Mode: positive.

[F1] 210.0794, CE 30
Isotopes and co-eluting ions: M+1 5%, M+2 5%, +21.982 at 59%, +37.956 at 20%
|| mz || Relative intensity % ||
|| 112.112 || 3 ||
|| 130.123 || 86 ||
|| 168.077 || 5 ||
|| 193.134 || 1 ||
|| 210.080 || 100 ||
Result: C7H16NO4S+; most likely C7H15NO4S as [M+H]+. No structure assigned. Observed at 2.4 min.
Peak formulas, by exact mass: 130.123 C7H16NO+; 210.080 C7H16NO4S+ (precursor)

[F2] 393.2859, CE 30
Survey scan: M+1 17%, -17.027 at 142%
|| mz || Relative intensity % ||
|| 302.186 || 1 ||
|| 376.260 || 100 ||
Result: Tentative composition C21H37N4O3+. A better scan would help confirm this. Observed at 2.3 min.

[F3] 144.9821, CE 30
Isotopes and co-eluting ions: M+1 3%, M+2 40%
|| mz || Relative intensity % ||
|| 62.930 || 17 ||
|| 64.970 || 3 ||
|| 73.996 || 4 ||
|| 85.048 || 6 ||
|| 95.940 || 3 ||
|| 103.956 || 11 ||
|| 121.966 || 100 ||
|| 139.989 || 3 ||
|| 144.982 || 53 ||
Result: Likely inorganic or metal-containing ion. Observed at 2.3 min.

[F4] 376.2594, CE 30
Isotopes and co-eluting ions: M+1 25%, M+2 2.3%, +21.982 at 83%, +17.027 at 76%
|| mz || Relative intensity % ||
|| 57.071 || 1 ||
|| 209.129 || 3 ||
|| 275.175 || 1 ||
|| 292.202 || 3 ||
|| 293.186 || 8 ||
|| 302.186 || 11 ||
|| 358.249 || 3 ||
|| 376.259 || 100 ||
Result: Composition C21H34N3O3+; not identified further. Observed at 2.5 min.

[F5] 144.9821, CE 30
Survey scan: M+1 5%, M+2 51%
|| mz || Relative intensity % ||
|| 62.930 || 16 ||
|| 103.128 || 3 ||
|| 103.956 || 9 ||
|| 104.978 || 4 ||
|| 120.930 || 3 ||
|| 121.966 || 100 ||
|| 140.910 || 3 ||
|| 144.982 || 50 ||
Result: Likely inorganic or metal-containing ion. Observed at 2.4 min.

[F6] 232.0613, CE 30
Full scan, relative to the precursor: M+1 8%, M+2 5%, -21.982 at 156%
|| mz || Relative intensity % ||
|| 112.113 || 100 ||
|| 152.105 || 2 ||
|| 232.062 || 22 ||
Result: C7H15NNaO4S+; most likely C7H15NO4S as [M+Na]+. No structure assigned. Another ion of the same compound would help confirm this. Observed at 2.4 min.
Peak formulas, by exact mass: 112.113 C7H14N+; 232.062 C7H15NNaO4S+ (precursor)

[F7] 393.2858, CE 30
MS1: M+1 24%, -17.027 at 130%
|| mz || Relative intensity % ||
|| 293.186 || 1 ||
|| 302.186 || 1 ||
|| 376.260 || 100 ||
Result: Tentative composition C21H37N4O3+. Observed at 2.5 min.

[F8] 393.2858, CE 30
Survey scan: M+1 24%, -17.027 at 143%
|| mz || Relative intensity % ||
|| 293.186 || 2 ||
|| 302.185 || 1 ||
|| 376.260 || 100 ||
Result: Tentative composition C21H37N4O3+. Observed at 2.5 min.

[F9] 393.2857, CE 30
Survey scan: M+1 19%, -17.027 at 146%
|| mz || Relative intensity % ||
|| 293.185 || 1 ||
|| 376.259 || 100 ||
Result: Tentative composition C21H37N4O3+. Observed at 2.2 min.

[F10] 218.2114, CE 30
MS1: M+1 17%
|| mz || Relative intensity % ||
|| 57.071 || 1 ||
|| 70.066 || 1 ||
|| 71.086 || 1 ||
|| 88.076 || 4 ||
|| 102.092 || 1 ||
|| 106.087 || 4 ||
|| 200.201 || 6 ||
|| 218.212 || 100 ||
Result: Tentatively 2-[2-hydroxyethyl(octyl)amino]ethanol, CCCCCCCCN(CCO)CCO (C12H27NO2, [M+H]+). Likely class: Organonitrogen compounds. Observed at 2.5 min.
Peak formulas, by exact mass: 57.071 C4H9+; 70.066 C4H8N+; 71.086 C5H11+; 88.076 C4H10NO+; 102.092 C5H12NO+; 106.087 C4H12NO2+; 200.201 C12H26NO+; 218.212 C12H28NO2+ (precursor)
Chance of each structure: 2-[2-hydroxyethyl(octyl)amino]ethanol, CCCCCCCCN(CCO)CCO as [M+H]+ 0.59; Dodecanoic acid, CCCCCCCCCCCC(=O)O as [M+NH4]+ 0.07; other 0.34

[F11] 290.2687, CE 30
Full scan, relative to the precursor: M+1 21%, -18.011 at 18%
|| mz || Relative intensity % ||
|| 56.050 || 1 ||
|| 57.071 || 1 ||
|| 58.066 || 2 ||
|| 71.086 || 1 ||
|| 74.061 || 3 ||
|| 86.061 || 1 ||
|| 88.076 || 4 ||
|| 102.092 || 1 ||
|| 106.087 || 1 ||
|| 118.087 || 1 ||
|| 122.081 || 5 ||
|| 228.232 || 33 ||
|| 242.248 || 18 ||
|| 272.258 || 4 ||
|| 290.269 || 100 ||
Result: C16H36NO3+; most likely C16H35NO3 as [M+H]+. No structure assigned. Observed at 2.4 min.
Peak formulas, by exact mass: 58.066 C3H8N+; 74.061 C3H8NO+; 88.076 C4H10NO+; 102.092 C5H12NO+; 122.081 C4H12NO3+; 228.232 C14H30NO+; 242.248 C15H32NO+; 290.269 C16H36NO3+ (precursor)
Chance of each structure for C16H35NO3 [M+H]+: N,N-bis(2-hydroxyethyl)dodecan-1-amine oxide, CCCCCCCCCCCC[N+]([O-])(CCO)CCO 0.23; 2-[decyl-[2-(2-hydroxyethoxy)ethyl]amino]ethanol, CCCCCCCCCCN(CCO)CCOCCO 0.21; 1-[bis(2-hydroxyethyl)amino]dodecan-2-ol, CCCCCCCCCCC(O)CN(CCO)CCO 0.05; other 0.51

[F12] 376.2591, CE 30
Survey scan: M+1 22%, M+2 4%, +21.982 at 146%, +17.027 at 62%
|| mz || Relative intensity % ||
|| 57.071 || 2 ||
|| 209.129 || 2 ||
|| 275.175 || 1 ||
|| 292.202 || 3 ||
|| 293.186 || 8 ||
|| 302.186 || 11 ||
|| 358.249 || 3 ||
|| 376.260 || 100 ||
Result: Composition C21H34N3O3+; not identified further. Observed at 2.3 min.

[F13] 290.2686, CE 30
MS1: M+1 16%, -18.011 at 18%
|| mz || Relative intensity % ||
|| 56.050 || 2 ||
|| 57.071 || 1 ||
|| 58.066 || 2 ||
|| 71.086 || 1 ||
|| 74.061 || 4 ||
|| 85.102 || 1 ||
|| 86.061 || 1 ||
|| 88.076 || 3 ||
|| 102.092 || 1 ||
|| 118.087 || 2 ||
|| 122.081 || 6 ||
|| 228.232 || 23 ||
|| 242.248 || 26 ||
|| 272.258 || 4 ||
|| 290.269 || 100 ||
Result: C16H36NO3+; most likely C16H35NO3 as [M+H]+. No structure assigned. Observed at 2.5 min.
Peak formulas, by exact mass: 56.050 C3H6N+; 57.071 C4H9+; 58.066 C3H8N+; 74.061 C3H8NO+; 86.061 C4H8NO+; 88.076 C4H10NO+; 118.087 C5H12NO2+; 122.081 C4H12NO3+; 228.232 C14H30NO+; 242.248 C15H32NO+; 290.269 C16H36NO3+ (precursor)
Chance of each structure for C16H35NO3 [M+H]+: N,N-bis(2-hydroxyethyl)dodecan-1-amine oxide, CCCCCCCCCCCC[N+]([O-])(CCO)CCO 0.23; 2-[decyl-[2-(2-hydroxyethoxy)ethyl]amino]ethanol, CCCCCCCCCCN(CCO)CCOCCO 0.21; 1-[bis(2-hydroxyethyl)amino]dodecan-2-ol, CCCCCCCCCCC(O)CN(CCO)CCO 0.05; other 0.51

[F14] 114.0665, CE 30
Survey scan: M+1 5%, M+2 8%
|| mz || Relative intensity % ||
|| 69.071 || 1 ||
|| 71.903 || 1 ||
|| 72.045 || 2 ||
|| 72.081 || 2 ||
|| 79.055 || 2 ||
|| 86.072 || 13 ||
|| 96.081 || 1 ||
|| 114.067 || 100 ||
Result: [M+H]+ of C4H7N3O; a weak lead is Creatinine, CN1CC(=O)NC1=N or something close to it. Likely class: Carboxylic acids and derivatives. Observed at 2.2 min.
Peak formulas, by exact mass: 72.045 C3H6NO+; 86.072 C3H8N3+; 114.067 C4H8N3O+ (precursor)
Chance of each structure: Creatinine, CN1CC(=O)NC1=N as [M+H]+ 0.26; Creatine, CN(CC(=O)O)C(=N)N as [M+H-H2O]+ 0.07; other 0.67

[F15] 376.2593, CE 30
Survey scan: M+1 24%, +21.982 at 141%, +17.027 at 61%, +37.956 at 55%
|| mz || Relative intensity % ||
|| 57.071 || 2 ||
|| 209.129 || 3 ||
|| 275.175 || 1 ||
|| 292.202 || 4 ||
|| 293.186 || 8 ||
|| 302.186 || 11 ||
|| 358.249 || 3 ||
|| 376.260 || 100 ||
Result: Composition C21H34N3O3+; not identified further. Observed at 2.3 min.

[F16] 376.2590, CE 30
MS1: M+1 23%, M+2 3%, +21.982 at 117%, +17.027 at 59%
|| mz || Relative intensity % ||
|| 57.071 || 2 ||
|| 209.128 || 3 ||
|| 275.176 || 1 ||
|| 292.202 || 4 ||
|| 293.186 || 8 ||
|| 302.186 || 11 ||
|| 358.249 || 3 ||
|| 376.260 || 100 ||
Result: Composition C21H34N3O3+; not identified further. Observed at 2.4 min.

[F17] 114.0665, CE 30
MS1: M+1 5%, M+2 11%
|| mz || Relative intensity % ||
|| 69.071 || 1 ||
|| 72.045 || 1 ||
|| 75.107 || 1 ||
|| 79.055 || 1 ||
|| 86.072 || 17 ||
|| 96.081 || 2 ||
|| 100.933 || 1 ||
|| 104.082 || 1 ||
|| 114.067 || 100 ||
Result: [M+H]+ of C4H7N3O; a weak lead is Creatinine, CN1CC(=O)NC1=N or something close to it. Likely class: Carboxylic acids and derivatives. Observed at 2.4 min.
Peak formulas, by exact mass: 72.045 C3H6NO+; 86.072 C3H8N3+; 114.067 C4H8N3O+ (precursor)
Chance of each structure: Creatinine, CN1CC(=O)NC1=N as [M+H]+ 0.27; Creatine, CN(CC(=O)O)C(=N)N as [M+H-H2O]+ 0.07; other 0.66

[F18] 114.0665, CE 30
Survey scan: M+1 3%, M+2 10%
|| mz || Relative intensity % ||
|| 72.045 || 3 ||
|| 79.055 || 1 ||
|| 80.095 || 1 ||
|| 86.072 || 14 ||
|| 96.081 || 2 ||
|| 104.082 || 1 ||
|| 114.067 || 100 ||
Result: [M+H]+ of C4H7N3O; a weak lead is Creatinine, CN1CC(=O)NC1=N or something close to it. Likely class: Carboxylic acids and derivatives. Observed at 2.3 min.
Peak formulas, by exact mass: 72.045 C3H6NO+; 86.072 C3H8N3+; 114.067 C4H8N3O+ (precursor)
Chance of each structure: Creatinine, CN1CC(=O)NC1=N as [M+H]+ 0.27; Creatine, CN(CC(=O)O)C(=N)N as [M+H-H2O]+ 0.07; other 0.66

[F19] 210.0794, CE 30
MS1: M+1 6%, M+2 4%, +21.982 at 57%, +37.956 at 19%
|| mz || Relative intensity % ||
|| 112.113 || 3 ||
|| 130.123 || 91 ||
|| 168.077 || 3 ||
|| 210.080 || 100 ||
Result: C7H16NO4S+; most likely C7H15NO4S as [M+H]+. No structure assigned. Observed at 2.5 min.
Peak formulas, by exact mass: 130.123 C7H16NO+; 210.080 C7H16NO4S+ (precursor)

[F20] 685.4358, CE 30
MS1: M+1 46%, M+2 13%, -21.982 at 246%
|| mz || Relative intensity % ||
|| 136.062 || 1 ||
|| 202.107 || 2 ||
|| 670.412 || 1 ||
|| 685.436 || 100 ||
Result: Composition C42H63NaO4P+; not identified further. Another ion of the same compound would help confirm this. Observed at 2.4 min.

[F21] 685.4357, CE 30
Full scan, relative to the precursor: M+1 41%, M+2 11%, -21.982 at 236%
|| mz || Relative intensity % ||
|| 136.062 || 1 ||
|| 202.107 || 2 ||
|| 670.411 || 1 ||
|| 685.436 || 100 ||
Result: Composition C42H63NaO4P+; not identified further. Another ion of the same compound would help confirm this. Observed at 2.5 min.

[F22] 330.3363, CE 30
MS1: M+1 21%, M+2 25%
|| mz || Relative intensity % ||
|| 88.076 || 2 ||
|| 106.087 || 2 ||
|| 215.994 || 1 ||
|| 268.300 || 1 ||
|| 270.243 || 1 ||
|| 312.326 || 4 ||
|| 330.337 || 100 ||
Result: Composition C20H44NO2+; not identified further. Observed at 2.3 min.

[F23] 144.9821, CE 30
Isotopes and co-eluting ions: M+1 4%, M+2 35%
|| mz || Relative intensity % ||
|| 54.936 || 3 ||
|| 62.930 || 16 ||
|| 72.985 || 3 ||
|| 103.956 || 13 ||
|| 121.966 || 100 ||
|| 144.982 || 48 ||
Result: Likely inorganic or metal-containing ion. Observed at 2.2 min.

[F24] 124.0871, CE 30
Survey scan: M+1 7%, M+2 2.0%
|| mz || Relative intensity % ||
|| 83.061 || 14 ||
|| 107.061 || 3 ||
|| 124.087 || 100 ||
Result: Composition C6H10N3+; not identified further. A better scan would help confirm this. Observed at 2.4 min.
Peak formulas, by exact mass: 83.061 C4H7N2+; 107.061 C6H7N2+; 124.087 C6H10N3+ (precursor)

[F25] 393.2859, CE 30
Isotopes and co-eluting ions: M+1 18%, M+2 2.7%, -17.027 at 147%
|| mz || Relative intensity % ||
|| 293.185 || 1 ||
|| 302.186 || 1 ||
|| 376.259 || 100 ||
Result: Tentative composition C21H37N4O3+. Observed at 2.4 min.

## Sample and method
Source: Mus musculus
MS platform: Thermo Q Exactive HF-X Orbitrap
Study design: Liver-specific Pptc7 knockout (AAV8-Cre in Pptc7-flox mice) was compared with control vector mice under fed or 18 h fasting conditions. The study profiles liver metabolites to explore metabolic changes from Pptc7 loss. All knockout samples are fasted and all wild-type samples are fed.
This injection: method: HILIC positive mode; genotype: hepatic Pptc7 knockout; material: Liver; extract: acetonitrile/methanol/water 4/4/2; treatment: fasting 18 h
Project: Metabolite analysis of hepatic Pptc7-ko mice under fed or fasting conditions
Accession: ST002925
